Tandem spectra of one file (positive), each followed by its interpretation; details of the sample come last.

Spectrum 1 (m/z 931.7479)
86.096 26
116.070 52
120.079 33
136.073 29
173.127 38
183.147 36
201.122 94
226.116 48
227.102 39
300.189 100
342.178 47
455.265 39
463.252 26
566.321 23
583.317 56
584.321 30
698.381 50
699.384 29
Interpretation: By mass alone: 116.070 C5H10NO2+, 86.096 C5H12N+. Possible markers: 86.096 (leucine or isoleucine immonium). No formula scored well. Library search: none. Observed at 5.5 min.

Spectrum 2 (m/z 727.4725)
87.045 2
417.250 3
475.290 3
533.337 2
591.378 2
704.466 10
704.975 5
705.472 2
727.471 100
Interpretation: Ion formula probably C38H73KO8P+. Another ion of the same compound would help confirm this. Observed at 10.1 min.

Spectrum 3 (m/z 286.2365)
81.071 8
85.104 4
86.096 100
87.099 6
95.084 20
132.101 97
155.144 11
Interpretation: [M+H]+ of C16H31NO3; a weak lead is 2-(decanoylamino)hexanoic acid, CCCCCCCCCC(=O)NC(CCCC)C(=O)O or something close to it. Likely class: Carboxylic acids and derivatives. Observed at 6.8 min.
Structure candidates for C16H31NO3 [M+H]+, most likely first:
  Leu-C10:0, CCCCCCCCCC(=O)NC(CC(C)C)C(=O)O 30%
  2-(decanoylamino)hexanoic acid, CCCCCCCCCC(=O)NC(CCCC)C(=O)O 4%
  2-(decanoylamino)-3-methylpentanoic acid, CCCCCCCCCC(=O)NC(C(=O)O)C(C)CC (in silico) 3%
  something else 63%

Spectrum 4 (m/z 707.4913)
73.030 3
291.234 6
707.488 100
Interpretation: Likely formula C35H72O12 ([M+Na]+, ion C35H72NaO12+). Another ion of the same compound would help confirm this. Observed at 8.1 min.

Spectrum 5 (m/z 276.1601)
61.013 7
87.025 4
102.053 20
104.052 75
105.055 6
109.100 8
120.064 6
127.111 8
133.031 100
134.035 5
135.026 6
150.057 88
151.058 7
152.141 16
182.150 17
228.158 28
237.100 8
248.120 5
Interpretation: Ion formula probably C16H22NO3+. This scan alone may not settle the call. Much of the strong signal is not assigned to this ion. Observed at 5.7 min.

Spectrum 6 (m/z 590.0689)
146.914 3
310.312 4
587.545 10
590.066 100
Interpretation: Likely inorganic or metal-containing ion. This scan alone may not settle the call. Observed at 10.7 min.

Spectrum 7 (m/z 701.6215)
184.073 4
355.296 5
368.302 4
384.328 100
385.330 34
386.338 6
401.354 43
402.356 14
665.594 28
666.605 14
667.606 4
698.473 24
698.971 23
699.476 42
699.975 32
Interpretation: Neutral losses: 2 H2O to 665.594. Ion formula probably C44H81N2O4+. Observed at 9.6 min.
Structure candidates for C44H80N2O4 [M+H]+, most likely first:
  CCCCCCC(O)CCCCCCCCCCC(=O)NCc1cccc(CNC(=O)CCCCCCCCCCC(O)CCCCCC)c1 28%
  CCCCCCC(O)CCCCCCCCCCC(=O)NCc1ccc(CNC(=O)CCCCCCCCCCC(O)CCCCCC)cc1 17%
  CCCCCCCC(O)CCCCCCCCCC(=O)NCc1cccc(CNC(=O)CCCCCCCCCC(O)CCCCCCC)c1 3%
  something else 52%

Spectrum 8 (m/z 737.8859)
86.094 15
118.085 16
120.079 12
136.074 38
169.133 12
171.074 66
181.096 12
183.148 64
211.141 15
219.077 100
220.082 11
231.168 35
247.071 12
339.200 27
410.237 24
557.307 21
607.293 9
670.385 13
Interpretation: By mass alone: 118.085 C5H12NO2+. No formula scored well. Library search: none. Observed at 5.6 min.

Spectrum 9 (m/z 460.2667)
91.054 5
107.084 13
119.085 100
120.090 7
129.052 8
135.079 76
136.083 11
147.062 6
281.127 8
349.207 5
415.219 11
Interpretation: Ion formula probably C26H38NO6+. This scan alone may not settle the call. Observed at 6.3 min.

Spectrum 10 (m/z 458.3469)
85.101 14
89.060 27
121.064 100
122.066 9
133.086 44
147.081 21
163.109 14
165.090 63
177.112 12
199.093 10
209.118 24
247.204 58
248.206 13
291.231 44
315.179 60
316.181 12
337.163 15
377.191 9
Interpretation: [M+NH4]+ of C25H44O6; a weak lead is CCCCCCC(C)(C)c1ccc(OCCOCCOCCOCCOCCO)cc1 or something close to it. Likely class: Benzene and substituted derivatives. Observed at 7.7 min.
Structure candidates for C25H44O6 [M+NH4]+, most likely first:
  CCCCCCC(C)(C)c1ccc(OCCOCCOCCOCCOCCO)cc1 43%
  CCCCCCCCCc1ccc(OCCOCCOCCOCCOCCO)cc1 11%
  CCCCCC(C)(CC)c1ccc(OCCOCCOCCOCCOCCO)cc1 4%
  CCC(C)CCC(CC)c1ccc(OCCOCCOCCOCCOCCO)cc1 4%
  something else 38%

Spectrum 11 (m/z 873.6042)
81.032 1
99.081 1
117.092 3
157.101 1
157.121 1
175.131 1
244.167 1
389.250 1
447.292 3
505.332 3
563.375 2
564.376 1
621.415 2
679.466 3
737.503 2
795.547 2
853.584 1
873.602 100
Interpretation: Tentatively the lipid PC 42:9 (C50H82NO8P, [M+NH4]+). This scan alone may not settle the call. Observed at 10.7 min.

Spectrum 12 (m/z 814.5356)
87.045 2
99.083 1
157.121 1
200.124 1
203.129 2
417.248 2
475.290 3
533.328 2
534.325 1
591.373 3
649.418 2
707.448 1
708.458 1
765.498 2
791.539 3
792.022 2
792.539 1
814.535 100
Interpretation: Ion formula probably C47H77NO8P+. This scan alone may not settle the call. Observed at 10.6 min.

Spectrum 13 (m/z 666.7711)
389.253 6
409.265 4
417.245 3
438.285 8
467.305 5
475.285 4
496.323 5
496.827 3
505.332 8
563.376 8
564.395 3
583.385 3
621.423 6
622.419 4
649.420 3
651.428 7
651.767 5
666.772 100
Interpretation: Likely inorganic or metal-containing ion. This scan alone may not settle the call. Observed at 11.8 min.

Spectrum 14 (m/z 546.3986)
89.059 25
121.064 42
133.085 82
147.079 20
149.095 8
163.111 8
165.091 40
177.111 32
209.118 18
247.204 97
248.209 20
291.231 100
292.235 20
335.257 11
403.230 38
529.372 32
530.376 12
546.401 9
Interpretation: Neutral losses: NH3 to 529.372. [M+NH4]+ of C29H52O8; a weak lead is CCCCCCCCCc1ccc(OCCOCCOCCOCCOCCOCCOCCO)cc1 or something close to it. Observed at 7.6 min.
Structure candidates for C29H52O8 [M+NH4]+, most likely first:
  CCCCCCCCCc1ccc(OCCOCCOCCOCCOCCOCCOCCO)cc1 21%
  CCCCCCC(C)(C)c1ccc(OCCOCCOCCOCCOCCOCCOCCO)cc1 17%
  something else 62%

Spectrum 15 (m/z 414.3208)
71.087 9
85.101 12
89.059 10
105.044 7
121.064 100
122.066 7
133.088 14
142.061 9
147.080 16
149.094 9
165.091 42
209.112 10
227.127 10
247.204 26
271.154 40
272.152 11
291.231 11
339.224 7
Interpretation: Main product ions: 271.154 C14H23O5+, 165.091 C10H13O2+, 147.080 C10H11O+, 121.064 C8H9O+. Likely formula C23H40O5 ([M+NH4]+, ion C23H44NO5+). Observed at 7.7 min.
Structure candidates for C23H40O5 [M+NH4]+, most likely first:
  CCCCCCC(C)(C)c1ccc(OCCOCCOCCOCCO)cc1 30%
  something else 70%

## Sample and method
Source given for the study: food metagenome
MS platform: maXis
Method: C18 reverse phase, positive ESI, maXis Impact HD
Extract: ethanol-water
Material: food
Data set: GFOP - Food - Plate1-26;28
MassIVE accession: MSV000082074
